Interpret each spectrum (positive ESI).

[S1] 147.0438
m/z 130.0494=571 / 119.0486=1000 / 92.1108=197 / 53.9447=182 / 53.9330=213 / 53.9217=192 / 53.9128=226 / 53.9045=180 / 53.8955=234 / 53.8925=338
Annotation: The ion is C9H7O2+. Much of the strong signal is not assigned to this ion. RT 4.1 min.

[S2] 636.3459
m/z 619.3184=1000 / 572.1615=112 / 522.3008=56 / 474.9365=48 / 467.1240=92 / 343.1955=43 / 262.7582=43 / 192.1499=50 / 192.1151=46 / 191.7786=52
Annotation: Losses from the precursor: NH3 to 619.3184. No formula scored well. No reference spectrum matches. RT 4.3 min.

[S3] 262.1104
m/z 245.0839=1000 [C14H14ClN2+ loss of NH3] / 244.0985=84 / 192.2464=88 / 192.1883=55 / 192.1703=63 / 192.1514=48 / 191.7878=86 / 143.0475=81 / 92.1272=81 / 92.1189=85
Annotation: Likely Clc1ccc(-c2cc(C3CCNCC3)[nH]n2)cc1 (C14H16ClN3, [M+H]+). RT 4.7 min.
Candidates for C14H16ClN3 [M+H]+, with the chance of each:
  Clc1ccc(-c2cc(C3CCNCC3)[nH]n2)cc1 72%
  other 28%

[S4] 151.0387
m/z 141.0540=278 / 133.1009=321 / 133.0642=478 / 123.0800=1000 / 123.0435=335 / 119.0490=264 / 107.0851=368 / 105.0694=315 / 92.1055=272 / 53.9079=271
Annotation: Ion formula probably C8H7O3+. Much of the strong signal is not assigned to this ion. RT 5.1 min.

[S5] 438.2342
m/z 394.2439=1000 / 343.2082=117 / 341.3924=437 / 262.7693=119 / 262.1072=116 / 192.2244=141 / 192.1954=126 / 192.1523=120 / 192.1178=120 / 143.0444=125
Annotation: Losses from the precursor: CO2 to 394.2439. No formula scored well. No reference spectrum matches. RT 5.3 min.

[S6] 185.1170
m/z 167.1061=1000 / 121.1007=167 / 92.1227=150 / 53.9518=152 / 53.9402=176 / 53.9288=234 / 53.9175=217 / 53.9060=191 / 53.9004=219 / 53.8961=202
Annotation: Ion C10H17O3+, likely [M+H]+ of C10H16O3; structure open. Much of the strong signal is not assigned to this ion. RT 5.4 min.

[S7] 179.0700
m/z 161.0960=37 / 161.0593=93 [C10H9O2+ loss of H2O] / 137.0592=101 [C8H9O2+ loss of C2H2O] / 133.0649=36 / 111.0436=1000 [C6H7O2+ loss of C4H4O] / 83.0487=50 [C5H7O+ loss of C5H4O2] / 69.0331=132 [C4H5O+] / 53.9165=43 / 53.9082=47 / 53.8968=55
Annotation: Ion C10H11O3+, likely [M+H]+ of C10H10O3; structure open. RT 5.5 min.

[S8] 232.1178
m/z 214.1794=233 / 214.1066=1000 [C10H16NO4+ loss of H2O] / 192.1640=107 / 186.1118=587 [C9H16NO3+ loss of CH2O2] / 186.0901=112 / 86.0963=154 [C5H12N+] / 53.9155=112 / 53.9038=136 / 53.8986=136 / 53.8938=124
Annotation: Ion C10H18NO5+, likely [M+H]+ of C10H17NO5; structure open. RT 5.5 min.

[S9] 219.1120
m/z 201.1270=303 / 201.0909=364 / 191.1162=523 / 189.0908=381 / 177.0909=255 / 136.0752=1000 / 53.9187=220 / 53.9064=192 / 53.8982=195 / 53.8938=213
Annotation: Losses from the precursor: CO to 191.1162. No formula scored well. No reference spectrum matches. RT 5.8 min.

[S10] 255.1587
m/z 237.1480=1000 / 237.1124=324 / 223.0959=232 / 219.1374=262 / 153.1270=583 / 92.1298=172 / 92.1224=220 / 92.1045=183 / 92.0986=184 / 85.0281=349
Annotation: Ion formula probably C14H23O4+. RT 6.1 min.

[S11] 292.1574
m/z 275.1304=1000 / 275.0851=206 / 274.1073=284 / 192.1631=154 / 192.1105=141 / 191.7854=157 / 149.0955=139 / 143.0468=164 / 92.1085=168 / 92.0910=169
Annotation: Losses from the precursor: NH3 to 275.1304. Candidate ion formulas, none certain: C13H26NO4S+ (score 0.20, explains 25%). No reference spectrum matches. RT 6.2 min.

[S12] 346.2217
m/z 341.4069=294 / 287.1487=123 [C14H23O6+ loss of C3H9N] / 273.1328=413 [C13H21O6+ loss of C4H11N] / 255.1227=241 / 203.1278=142 [C10H19O4+] / 192.1580=116 [C9H22NO3+] / 185.1164=199 [C10H17O3+] / 171.1013=1000 [C9H15O3+] / 153.0908=238 [C9H13O2+] / 125.0959=274 [C8H13O+]
Annotation: Ion formula probably C17H32NO6+. RT 6.3 min.

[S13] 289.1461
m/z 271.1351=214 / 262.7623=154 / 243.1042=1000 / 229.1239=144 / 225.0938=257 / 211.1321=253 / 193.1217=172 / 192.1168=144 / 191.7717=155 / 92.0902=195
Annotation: Losses from the precursor: H2O to 271.1351, C2H6O to 243.1042, C2H4O2 to 229.1239. Candidate ion formulas, none certain: C14H25O4S+ (score 0.56, explains 39%). Top candidate: [M+H]+ of C14H24O4S. Under C14H25O4S+: main product ions: 271.1351 C14H23O3S+, 243.1042 C12H19O3S+, 225.0938 C12H17O2S+, 211.1321 C12H19O3+, 193.1217 C12H17O2+. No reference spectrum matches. RT 6.3 min.

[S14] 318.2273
m/z 300.1259=1000 / 262.7578=87 / 259.1533=471 [C13H23O5+ loss of C3H9N] / 241.1430=250 [C13H21O4+ loss of C3H11NO] / 145.0492=220 [C6H9O4+] / 139.1113=213 [C9H15O+] / 99.0438=428 [C5H7O2+] / 92.1254=89 / 92.1066=116 / 85.0282=113 [C4H5O2+]
Annotation: Ion formula probably C16H32NO5+. This scan alone may not settle the call. RT 6.5 min.

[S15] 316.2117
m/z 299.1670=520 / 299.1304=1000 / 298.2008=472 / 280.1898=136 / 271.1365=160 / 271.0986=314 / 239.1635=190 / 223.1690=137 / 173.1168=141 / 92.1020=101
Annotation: Ion formula probably C16H30NO5+. Much of the strong signal is not assigned to this ion. RT 6.6 min.

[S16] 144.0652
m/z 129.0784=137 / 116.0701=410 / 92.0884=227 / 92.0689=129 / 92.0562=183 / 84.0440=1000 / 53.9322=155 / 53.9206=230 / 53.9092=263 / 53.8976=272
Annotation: The ion is C6H10NO3+. Much of the strong signal is not assigned to this ion. RT 6.7 min.

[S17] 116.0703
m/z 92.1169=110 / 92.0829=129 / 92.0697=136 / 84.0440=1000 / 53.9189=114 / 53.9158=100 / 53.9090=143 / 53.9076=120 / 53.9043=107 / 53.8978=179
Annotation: Ion C5H10NO2+, likely [M+H]+ of C5H9NO2; structure open. RT 6.8 min.

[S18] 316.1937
m/z 299.1667=1000 [C16H27O3S+ loss of NH3] / 281.1568=155 [C16H25O2S+ loss of H2O + NH3] / 271.1357=161 [C14H23O3S+ loss of C2H7N] / 253.1254=89 [C14H21O2S+ loss of C2H9NO] / 239.1630=113 [C14H23O3+ loss of C2H7NS] / 221.1528=198 [C14H21O2+ loss of C2H9NOS] / 191.7770=62 / 99.0437=68 [C5H7O2+] / 92.0853=61 / 92.0665=71
Annotation: Ion formula probably C16H30NO3S+. RT 6.8 min.

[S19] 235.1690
m/z 217.1585=1000 [C15H21O+ loss of H2O] / 217.1221=377 / 189.1634=525 [C14H21+ loss of CH2O2] / 179.1062=286 [C11H15O2+ loss of C4H8] / 111.0802=210 [C7H11O+] / 92.1137=167 / 53.9287=161 / 53.9171=224 / 53.9055=254 / 53.8939=229
Annotation: Ion C15H23O2+, likely [M+H]+ of C15H22O2; structure open. RT 6.9 min.

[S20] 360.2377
m/z 341.3920=65 / 287.1485=382 [C14H23O6+ loss of C4H11N] / 283.1894=152 [C16H27O4+ loss of C2H7NO2] / 269.1377=576 / 203.1272=256 [C10H19O4+] / 185.1168=1000 [C10H17O3+] / 181.1579=55 [C12H21O+] / 163.1476=43 [C12H19+] / 139.1113=177 [C9H15O+] / 121.1009=79 [C9H13+]
Annotation: Ion formula probably C18H34NO6+. RT 7.1 min.

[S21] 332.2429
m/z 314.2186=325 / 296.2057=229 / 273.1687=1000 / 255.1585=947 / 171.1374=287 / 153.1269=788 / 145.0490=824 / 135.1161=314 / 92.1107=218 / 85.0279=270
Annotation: Losses from the precursor: C3H9N to 273.1687. No formula scored well. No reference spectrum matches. RT 7.3 min.

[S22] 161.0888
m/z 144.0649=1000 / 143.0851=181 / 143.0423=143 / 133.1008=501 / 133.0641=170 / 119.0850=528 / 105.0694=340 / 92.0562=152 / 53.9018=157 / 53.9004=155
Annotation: No formula scored well. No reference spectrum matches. RT 7.4 min.

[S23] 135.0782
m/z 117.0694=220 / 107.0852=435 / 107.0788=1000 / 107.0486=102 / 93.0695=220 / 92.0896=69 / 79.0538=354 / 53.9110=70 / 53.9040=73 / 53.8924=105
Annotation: No formula scored well. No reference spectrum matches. RT 7.8 min.

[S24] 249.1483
m/z 231.1739=203 / 231.1372=1000 [C15H19O2+ loss of H2O] / 231.1006=164 / 207.1008=127 [C12H15O3+ loss of C3H6] / 203.1426=166 [C14H19O+ loss of CH2O2] / 192.1403=128 / 191.7740=142 / 163.1468=159 [C12H19+ loss of C3H2O3] / 92.0988=142 / 92.0720=127
Annotation: Ion C15H21O3+, likely [M+H]+ of C15H20O3; structure open. RT 8.0 min.

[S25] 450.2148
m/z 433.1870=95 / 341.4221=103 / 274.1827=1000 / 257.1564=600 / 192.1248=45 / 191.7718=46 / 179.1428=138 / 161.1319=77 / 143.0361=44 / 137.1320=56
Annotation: Losses from the precursor: C6H8O6 to 274.1827. No formula scored well. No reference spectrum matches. RT 8.0 min.

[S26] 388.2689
m/z 353.1998=134 / 341.4096=272 / 315.1781=117 / 297.1687=524 / 231.1585=400 [C12H23O4+] / 213.1480=1000 [C12H21O3+] / 192.1478=86 / 173.0688=103 / 167.1424=100 [C11H19O+] / 149.1322=86 [C11H17+]
Annotation: Ion formula probably C20H38NO6+. RT 8.2 min.

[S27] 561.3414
m/z 543.3292=1000 [C32H47O7+ loss of H2O] / 525.3209=253 [C32H45O6+ loss of 2 H2O] / 467.1273=282 / 385.3093=819 [C26H41O2+] / 367.2988=313 [C26H39O+] / 349.2884=224 [C26H37+] / 343.1930=143 / 341.4191=457 / 262.7596=152 / 143.0393=143
Annotation: Ion formula probably C32H49O8+. RT 8.3 min.

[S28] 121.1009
m/z 93.0694=1000 [C7H9+ loss of C2H4] / 79.0537=275 [C6H7+ loss of C3H6] / 53.9441=83 / 53.9327=117 / 53.9299=94 / 53.9213=130 / 53.9185=93 / 53.9097=105 / 53.9069=86 / 53.9016=106
Annotation: Ion formula probably C9H13+. This scan alone may not settle the call. RT 8.4 min.

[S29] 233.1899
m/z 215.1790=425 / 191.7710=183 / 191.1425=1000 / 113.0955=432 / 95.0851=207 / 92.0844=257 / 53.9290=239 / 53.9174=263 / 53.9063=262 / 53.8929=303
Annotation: The ion is C16H25O+. Much of the strong signal is not assigned to this ion. RT 8.9 min.

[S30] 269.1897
m/z 251.1786=1000 [C19H23+ loss of H2O] / 227.1795=229 [C17H23+ loss of C2H2O] / 209.1312=180 [C16H17+ loss of C3H8O] / 203.1423=152 [C14H19O+ loss of C5H6] / 173.1319=398 [C13H17+ loss of C6H8O] / 173.0661=196 / 159.1159=199 [C12H15+] / 92.1004=148 / 92.0835=194 / 92.0745=160
Annotation: Ion formula probably C19H25O+. RT 9.0 min.
Candidates, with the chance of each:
  6-Dehydrotestosterone, CC12CCC(=O)C=C1C=CC1C2CCC2(C)C(O)CCC12 as [M+H-H2O]+ 29%
  CC1CC=C2C3=C(CCC21)C1(C)CCC(=O)C=C1CC3 as [M+H]+ 7%
  other 64%

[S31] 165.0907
m/z 147.1172=60 / 143.0344=70 / 137.0956=1000 [C9H13O+ loss of CO] / 119.0852=110 [C9H11+ loss of CH2O2] / 109.1007=184 [C8H13+ loss of C2O2] / 92.0838=61 / 53.9147=65 / 53.9128=57 / 53.9034=62 / 53.8944=83
Annotation: Ion C10H13O2+, likely [M+H]+ of C10H12O2; structure open. RT 9.1 min.

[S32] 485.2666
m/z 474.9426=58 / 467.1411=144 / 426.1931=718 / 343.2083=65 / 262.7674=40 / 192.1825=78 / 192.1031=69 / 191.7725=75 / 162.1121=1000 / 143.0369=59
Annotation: Losses from the precursor: C3H9N to 426.1931. No formula scored well. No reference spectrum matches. RT 9.2 min.

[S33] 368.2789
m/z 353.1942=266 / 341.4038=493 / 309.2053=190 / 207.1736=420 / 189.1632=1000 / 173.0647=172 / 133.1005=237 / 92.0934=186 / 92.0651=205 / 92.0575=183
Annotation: The ion is C21H38NO4+. Much of the strong signal is not assigned to this ion. RT 9.3 min.

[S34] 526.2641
m/z 474.9420=66 / 467.1230=164 / 463.2316=1000 [C25H35O8+ loss of CH5NO2] / 343.1912=88 / 262.7565=73 / 192.2200=78 / 192.1794=69 / 192.1222=92 [C8H18NO4+] / 191.7803=78 / 143.0423=73
Annotation: Ion formula probably C26H40NO10+. RT 9.5 min.

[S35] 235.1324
m/z 217.1216=437 [C14H17O2+ loss of H2O] / 193.1225=104 [C12H17O2+ loss of C2H2O] / 179.1063=185 [C11H15O2+ loss of C3H4O] / 179.0698=1000 [C10H11O3+ loss of C4H8] / 92.0816=115 / 53.9334=94 / 53.9163=135 / 53.9043=151 / 53.9006=92 / 53.8919=170
Annotation: Ion C14H19O3+, likely [M+H]+ of C14H18O3; structure open. RT 9.9 min.

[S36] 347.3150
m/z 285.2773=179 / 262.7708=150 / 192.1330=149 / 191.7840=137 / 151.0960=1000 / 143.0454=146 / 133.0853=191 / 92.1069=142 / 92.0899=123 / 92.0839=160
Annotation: Ion C20H43O4+, likely [M+H]+ of C20H42O4; structure open. Much of the strong signal is not assigned to this ion. RT 10.2 min.

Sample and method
Sample origin: Homo sapiens
Mass spectrometer: LTQ Orbitrap
Run details: treatment: blueberry (Vaccinium corymbosum) supplement; time: 24 h; method: positive ionization, DDA, LTQ Orbitrap; material: urine
Title: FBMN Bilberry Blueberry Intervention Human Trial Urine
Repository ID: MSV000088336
